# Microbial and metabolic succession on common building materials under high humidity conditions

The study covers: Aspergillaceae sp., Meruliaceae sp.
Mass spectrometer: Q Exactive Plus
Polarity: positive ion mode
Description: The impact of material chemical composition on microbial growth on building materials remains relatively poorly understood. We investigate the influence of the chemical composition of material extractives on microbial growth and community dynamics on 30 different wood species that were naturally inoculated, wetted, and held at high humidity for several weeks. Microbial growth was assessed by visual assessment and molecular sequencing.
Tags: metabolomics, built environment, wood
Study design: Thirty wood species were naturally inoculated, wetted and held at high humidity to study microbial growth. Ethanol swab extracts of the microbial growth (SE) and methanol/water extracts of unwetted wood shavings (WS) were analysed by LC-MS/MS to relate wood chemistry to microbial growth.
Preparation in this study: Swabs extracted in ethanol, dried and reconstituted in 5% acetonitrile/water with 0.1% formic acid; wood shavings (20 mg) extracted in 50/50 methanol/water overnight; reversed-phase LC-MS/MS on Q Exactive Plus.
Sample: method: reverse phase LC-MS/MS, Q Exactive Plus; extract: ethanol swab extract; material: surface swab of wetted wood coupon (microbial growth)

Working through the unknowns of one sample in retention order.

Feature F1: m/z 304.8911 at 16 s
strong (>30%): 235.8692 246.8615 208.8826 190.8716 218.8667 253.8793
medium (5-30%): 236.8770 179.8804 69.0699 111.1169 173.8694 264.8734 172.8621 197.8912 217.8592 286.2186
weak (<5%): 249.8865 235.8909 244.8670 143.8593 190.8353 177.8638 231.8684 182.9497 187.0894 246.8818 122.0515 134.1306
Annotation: Reads as inorganic or metal-containing ion. Confidence 0.80.

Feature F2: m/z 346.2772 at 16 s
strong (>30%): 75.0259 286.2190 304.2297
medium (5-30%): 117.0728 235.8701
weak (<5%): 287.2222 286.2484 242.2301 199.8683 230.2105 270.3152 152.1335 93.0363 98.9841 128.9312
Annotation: Precursor loses C3H6 to 304.2297. Formula candidates: C19H40NO2S+ (68% of fragment height). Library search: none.

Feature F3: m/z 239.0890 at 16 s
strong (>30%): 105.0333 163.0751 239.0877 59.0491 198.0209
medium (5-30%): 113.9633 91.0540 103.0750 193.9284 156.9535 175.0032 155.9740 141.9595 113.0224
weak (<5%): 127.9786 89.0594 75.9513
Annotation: [M+Na]+ of C10H16O5; best candidate, uncertain: Lactone G (AA-DEG), O=C1CCCCC(=O)OCCOCCO1. Another ion of the same compound would help confirm this. Confidence 0.58.

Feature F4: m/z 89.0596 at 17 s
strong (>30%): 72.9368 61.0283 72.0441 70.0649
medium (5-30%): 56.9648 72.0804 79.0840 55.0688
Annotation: Precursor loses C2H4 to 61.0283. Small ions: 61.0283 C2H5O2+. Formula: undetermined. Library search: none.

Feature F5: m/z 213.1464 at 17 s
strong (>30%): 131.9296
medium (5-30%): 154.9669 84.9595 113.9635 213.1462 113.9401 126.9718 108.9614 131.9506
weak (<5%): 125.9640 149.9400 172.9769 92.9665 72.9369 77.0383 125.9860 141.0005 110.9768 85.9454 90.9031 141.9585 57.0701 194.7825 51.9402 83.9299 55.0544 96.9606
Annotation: Best ion formula, uncertain: C10H22NaO3+. Another ion of the same compound would help confirm this. Some main peaks are unassigned, so the spectrum may be mixed.

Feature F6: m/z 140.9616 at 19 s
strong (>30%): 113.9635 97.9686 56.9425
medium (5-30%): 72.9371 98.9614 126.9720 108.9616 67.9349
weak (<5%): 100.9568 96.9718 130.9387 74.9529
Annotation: Reads as inorganic or metal-containing ion. Confidence 0.80.

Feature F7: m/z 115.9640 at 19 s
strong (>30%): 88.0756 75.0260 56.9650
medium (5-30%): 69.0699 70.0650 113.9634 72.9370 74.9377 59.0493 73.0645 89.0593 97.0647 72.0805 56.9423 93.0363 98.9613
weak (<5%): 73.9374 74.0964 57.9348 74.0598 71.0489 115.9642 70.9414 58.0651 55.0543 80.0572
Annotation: Formula: undetermined. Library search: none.

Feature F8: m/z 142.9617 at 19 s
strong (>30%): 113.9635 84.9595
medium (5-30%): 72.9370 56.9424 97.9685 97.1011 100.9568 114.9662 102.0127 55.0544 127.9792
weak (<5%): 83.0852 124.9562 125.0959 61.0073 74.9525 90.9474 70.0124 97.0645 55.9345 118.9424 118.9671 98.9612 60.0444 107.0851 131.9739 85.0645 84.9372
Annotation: Formula: undetermined. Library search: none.
